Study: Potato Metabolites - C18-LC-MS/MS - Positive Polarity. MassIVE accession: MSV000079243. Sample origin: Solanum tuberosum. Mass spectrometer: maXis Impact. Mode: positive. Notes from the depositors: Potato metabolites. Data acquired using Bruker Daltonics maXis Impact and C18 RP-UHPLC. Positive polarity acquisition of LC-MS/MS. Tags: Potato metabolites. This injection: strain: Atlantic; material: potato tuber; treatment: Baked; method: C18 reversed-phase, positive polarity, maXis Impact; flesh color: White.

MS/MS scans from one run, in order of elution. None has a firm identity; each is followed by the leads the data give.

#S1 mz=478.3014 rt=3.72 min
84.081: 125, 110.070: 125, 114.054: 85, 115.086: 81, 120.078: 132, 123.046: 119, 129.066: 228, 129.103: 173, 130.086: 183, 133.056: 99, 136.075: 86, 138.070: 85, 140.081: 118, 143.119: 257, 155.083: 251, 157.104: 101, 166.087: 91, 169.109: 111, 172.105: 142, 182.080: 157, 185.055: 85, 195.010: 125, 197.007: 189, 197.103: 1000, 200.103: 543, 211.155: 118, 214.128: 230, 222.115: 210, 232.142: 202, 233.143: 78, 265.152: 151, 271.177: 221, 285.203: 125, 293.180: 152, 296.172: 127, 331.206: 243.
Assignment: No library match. No formula scored well. Low-mass fragments fit 143.119 C7H15N2O+, 115.086 C5H11N2O+, 84.081 C5H10N+.

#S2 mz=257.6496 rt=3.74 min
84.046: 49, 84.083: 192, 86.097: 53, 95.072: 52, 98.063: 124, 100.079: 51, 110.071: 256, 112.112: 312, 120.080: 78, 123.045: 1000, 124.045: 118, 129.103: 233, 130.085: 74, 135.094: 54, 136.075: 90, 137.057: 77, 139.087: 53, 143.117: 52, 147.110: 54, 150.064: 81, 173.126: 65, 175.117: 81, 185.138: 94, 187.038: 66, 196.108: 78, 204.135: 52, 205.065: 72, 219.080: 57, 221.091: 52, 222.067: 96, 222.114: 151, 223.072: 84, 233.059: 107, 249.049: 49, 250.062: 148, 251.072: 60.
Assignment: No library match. No formula scored well.

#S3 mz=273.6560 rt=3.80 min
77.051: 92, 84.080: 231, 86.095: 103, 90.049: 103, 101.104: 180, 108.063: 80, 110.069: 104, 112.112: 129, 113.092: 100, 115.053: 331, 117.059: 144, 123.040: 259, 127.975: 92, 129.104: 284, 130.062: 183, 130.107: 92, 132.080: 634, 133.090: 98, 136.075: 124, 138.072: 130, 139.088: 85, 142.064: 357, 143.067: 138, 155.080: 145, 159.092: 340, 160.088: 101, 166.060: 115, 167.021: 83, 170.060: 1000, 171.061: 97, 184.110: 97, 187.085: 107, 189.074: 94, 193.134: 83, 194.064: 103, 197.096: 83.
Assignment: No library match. No formula scored well.

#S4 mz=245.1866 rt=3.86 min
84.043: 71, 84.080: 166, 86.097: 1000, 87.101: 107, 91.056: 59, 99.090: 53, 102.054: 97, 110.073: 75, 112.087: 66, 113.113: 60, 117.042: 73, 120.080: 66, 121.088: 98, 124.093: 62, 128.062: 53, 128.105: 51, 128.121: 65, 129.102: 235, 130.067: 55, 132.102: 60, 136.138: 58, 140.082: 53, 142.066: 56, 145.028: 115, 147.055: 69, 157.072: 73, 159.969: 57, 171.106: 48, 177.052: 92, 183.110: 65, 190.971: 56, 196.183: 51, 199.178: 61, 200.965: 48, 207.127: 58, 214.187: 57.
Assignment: Ion C12H25N2O3+, likely [M+H]+ of C12H24N2O3; structure open. Likely class: Carboxylic acids and derivatives.
Annotated peaks: 84.043 = C4H6NO+; 84.080 = C5H10N+; 86.097 = C5H12N+; 99.090 = C5H11N2+; 102.054 = C4H8NO2+; 132.102 = C6H14NO2+
Candidates for C12H24N2O3 [M+H]+, with the chance of each: Leucylleucine, CC(C)CC(N)C(=O)NC(CC(C)C)C(=O)O (9%); H-Leu-Ile-OH, CCC(C)C(NC(=O)C(N)CC(C)C)C(=O)O (4%); other (87%)

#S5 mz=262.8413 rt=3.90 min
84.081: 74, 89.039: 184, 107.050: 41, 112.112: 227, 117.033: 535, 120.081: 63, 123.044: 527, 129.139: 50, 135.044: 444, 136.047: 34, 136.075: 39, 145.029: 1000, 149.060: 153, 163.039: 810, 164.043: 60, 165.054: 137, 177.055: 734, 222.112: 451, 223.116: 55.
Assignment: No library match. No formula scored well.

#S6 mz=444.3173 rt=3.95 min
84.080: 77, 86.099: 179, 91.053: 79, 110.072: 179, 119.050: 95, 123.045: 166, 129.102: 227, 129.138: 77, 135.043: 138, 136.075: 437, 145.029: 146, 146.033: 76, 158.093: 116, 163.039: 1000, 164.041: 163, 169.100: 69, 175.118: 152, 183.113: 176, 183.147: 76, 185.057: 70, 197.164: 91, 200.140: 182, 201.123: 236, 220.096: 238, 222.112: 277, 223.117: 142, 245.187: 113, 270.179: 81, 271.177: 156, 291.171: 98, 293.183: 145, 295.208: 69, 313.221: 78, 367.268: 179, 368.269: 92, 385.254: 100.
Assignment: Ion C21H42N5O5+, likely [M+H]+ of C21H41N5O5; structure open. Likely class: Polypeptides. This scan alone may not settle the call.
Annotated peaks: 84.080 = C5H10N+; 91.053 = C7H7+; 119.050 = C8H7O+; 123.045 = C7H7O2+; 129.138 = C7H17N2+; 135.043 = C8H7O2+; 136.075 = C8H10NO+; 145.029 = C9H5O2+; 158.093 = C6H12N3O2+; 163.039 = C9H7O3+; 175.118 = C6H15N4O2+; 183.113 = C9H15N2O2+; 185.057 = C7H9N2O4+; 200.140 = C9H18N3O2+; 201.123 = C9H17N2O3+; 222.112 = C12H16NO3+; 245.187 = C12H25N2O3+; 270.179 = C8H24N5O5+; 271.177 = C12H23N4O3+; 293.183 = C11H25N4O5+; 313.221 = C15H29N4O3+; 367.268 = C19H35N4O3+ loss of C2H7NO2; 368.269 = C18H34N5O3+ loss of C3H8O2

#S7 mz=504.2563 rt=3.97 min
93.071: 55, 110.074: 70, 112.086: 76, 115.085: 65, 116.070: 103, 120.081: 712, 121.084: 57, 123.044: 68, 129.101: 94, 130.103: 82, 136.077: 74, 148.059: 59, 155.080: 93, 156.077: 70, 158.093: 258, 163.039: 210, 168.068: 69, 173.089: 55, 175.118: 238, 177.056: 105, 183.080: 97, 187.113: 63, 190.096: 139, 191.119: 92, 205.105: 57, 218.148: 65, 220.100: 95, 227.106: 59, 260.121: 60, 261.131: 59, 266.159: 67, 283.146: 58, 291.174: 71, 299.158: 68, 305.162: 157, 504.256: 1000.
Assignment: Ion C23H34N7O6+, likely [M+H]+ of C23H33N7O6; structure open. This scan alone may not settle the call.
Annotated peaks: 93.071 = C7H9+; 116.070 = C5H10NO2+; 123.044 = C7H7O2+; 136.077 = C8H10NO+; 156.077 = C6H10N3O2+; 158.093 = C6H12N3O2+; 163.039 = C9H7O3+; 175.118 = C6H15N4O2+; 177.056 = C10H9O3+; 183.080 = C13H11O+; 187.113 = C13H15O+; 191.119 = C11H15N2O+; 227.106 = C15H15O2+; 299.158 = C14H23N2O5+; 305.162 = C15H21N4O3+; 504.256 = C23H34N7O6+ precursor
Candidates for C23H33N7O6 [M+H]+, with the chance of each: CC(NC(=O)C1CCC(=O)N1)C(=O)NC(Cc1ccccc1)C(=O)NC(CCCNC(=N)N)C(=O)O (in silico) (17%); other (83%)

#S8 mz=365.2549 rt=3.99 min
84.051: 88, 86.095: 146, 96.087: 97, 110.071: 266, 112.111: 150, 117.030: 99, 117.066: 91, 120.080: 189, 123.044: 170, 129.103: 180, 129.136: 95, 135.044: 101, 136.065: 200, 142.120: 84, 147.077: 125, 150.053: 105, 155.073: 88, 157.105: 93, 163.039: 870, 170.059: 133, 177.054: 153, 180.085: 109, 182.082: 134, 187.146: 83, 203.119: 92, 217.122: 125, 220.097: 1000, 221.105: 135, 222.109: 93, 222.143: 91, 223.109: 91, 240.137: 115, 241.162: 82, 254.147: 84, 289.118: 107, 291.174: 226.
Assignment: Tentatively COC(=O)c1ccc(C(=O)NCCCNCCCCNCCCN)cc1 (C19H32N4O3, [M+H]+).
Annotated peaks: 86.095 = C5H12N+; 110.071 = C5H8N3+; 112.111 = C7H14N+; 117.030 = C3H5N2O3+; 117.066 = C4H9N2O2+; 123.044 = C7H7O2+; 135.044 = C8H7O2+; 147.077 = C5H11N2O3+; 163.039 = C9H7O3+; 170.059 = C11H8NO+; 177.054 = C10H9O3+; 182.082 = C9H12NO3+; 203.119 = C12H15N2O+; 217.122 = C14H17O2+; 220.097 = C12H14NO3+; 223.109 = C11H15N2O3+
Candidates for C19H32N4O3 [M+H]+, with the chance of each: COC(=O)c1ccc(C(=O)NCCCNCCCCNCCCN)cc1 (68%); other (32%)

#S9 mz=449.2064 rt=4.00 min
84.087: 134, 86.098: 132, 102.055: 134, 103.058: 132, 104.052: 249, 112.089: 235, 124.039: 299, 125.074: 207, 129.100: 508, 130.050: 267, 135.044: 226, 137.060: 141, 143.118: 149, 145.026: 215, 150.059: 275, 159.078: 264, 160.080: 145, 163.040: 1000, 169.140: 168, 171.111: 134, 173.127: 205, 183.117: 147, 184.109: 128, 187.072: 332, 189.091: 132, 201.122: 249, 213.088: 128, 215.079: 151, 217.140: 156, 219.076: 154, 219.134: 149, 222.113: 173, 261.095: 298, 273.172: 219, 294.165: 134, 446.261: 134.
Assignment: Ion C18H33N4O7S+, likely [M+H]+ of C18H32N4O7S; structure open. This scan alone may not settle the call.
Annotated peaks: 102.055 = C4H8NO2+; 103.058 = C5H11S+; 104.052 = C4H10NS+; 124.039 = C6H6NO2+; 130.050 = C5H8NO3+; 135.044 = C8H7O2+; 137.060 = C8H9O2+; 143.118 = C7H15N2O+; 150.059 = C5H12NO2S+; 159.078 = C6H11N2O3+; 160.080 = C7H14NOS+; 163.040 = C9H7O3+; 183.117 = C14H15+; 187.072 = C7H11N2O4+; 189.091 = C12H13O2+; 201.122 = C9H17N2O3+; 213.088 = C9H13N2O4+; 215.079 = C7H11N4O4+; 219.076 = C11H11N2O3+; 219.134 = C9H19N2O4+; 222.113 = C12H16NO3+

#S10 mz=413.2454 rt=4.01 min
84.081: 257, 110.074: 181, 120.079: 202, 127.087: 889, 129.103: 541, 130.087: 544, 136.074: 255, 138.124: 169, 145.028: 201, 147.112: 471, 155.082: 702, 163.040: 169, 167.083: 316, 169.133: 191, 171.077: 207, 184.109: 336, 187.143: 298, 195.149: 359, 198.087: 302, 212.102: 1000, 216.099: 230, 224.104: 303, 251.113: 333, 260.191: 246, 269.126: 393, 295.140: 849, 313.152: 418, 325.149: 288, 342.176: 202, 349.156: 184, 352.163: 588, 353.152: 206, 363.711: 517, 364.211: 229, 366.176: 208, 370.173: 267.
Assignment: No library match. No formula scored well. Low-mass fragments fit 147.112 C6H15N2O2+, 84.081 C5H10N+. Commonly read as 84.081 (lysine or pipecolate immonium), though other structures fit.

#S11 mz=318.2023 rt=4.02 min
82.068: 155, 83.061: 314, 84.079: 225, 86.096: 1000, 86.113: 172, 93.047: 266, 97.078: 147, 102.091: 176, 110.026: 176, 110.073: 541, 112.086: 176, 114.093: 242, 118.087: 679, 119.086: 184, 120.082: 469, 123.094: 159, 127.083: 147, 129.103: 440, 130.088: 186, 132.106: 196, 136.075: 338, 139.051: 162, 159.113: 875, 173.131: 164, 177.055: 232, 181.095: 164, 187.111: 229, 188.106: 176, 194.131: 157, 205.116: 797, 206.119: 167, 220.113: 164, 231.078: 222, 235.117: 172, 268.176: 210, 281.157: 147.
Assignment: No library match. No formula scored well. Low-mass fragments fit 119.086 C9H11+, 118.087 C5H12NO2+, 86.096 C5H12N+, 83.061 C4H7N2+. Commonly read as 86.096 (leucine or isoleucine immonium), though other structures fit.

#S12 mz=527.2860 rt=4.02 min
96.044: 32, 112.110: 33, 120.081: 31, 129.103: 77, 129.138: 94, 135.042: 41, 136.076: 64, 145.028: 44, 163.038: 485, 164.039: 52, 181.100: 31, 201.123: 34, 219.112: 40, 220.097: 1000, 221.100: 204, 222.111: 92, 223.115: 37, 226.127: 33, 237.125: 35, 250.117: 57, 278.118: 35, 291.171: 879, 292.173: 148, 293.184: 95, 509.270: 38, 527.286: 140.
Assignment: Tentatively O=C(C=Cc1ccc(O)c(O)c1)NCCCNCCCCNCCCNC(=O)C=Cc1ccc(O)c(O)c1 (C28H38N4O6, [M+H]+). Likely class: Cinnamic acids and derivatives.
Annotated peaks: 129.138 = C7H17N2+; 136.076 = C8H10NO+; 145.028 = C9H5O2+; 163.038 = C9H7O3+; 219.112 = C12H15N2O2+; 220.097 = C12H14NO3+; 291.171 = C16H23N2O3+; 527.286 = C28H39N4O6+ precursor
Candidates for C28H38N4O6 [M+H]+, with the chance of each: O=C(C=Cc1ccc(O)c(O)c1)NCCCNCCCCNCCCNC(=O)C=Cc1ccc(O)c(O)c1 (62%); NCCCNCCCCN(CCCNC(=O)C=Cc1ccc(O)c(O)c1)C(=O)C=Cc1ccc(O)c(O)c1 (4%); NCCCN(CCCCN(CCCN)C(=O)C=Cc1ccc(O)c(O)c1)C(=O)C=Cc1ccc(O)c(O)c1 (4%); other (30%)

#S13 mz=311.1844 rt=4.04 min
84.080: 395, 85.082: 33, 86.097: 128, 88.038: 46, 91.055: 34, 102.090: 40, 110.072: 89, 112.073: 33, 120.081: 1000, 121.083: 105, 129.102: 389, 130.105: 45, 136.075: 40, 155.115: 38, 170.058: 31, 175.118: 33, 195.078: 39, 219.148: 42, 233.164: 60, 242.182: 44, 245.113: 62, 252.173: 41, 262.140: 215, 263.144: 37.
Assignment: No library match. No formula scored well. Low-mass fragments fit 86.097 C5H12N+, 84.080 C5H10N+. Commonly read as 84.080 (lysine or pipecolate immonium), though other structures fit.

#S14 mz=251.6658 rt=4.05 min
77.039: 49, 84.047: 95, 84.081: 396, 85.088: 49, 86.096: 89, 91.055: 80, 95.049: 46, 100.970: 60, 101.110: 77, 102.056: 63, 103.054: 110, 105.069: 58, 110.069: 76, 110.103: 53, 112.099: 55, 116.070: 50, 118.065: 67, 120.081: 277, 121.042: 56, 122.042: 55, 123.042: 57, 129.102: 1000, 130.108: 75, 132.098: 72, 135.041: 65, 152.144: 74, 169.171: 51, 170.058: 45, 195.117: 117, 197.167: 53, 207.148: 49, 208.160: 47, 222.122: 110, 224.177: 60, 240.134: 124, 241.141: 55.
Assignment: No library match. No formula scored well.

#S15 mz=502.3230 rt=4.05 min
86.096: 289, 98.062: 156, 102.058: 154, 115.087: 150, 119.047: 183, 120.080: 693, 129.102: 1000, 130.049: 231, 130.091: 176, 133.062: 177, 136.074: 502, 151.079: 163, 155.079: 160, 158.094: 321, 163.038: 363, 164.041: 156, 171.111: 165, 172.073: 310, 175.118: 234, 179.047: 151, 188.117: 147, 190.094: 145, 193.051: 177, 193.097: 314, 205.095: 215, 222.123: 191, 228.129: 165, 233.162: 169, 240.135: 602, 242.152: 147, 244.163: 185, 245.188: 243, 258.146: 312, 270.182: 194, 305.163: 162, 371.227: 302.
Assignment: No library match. No formula scored well. Low-mass fragments fit 115.087 C5H11N2O+, 86.096 C5H12N+. Commonly read as 86.096 (leucine or isoleucine immonium), though other structures fit.
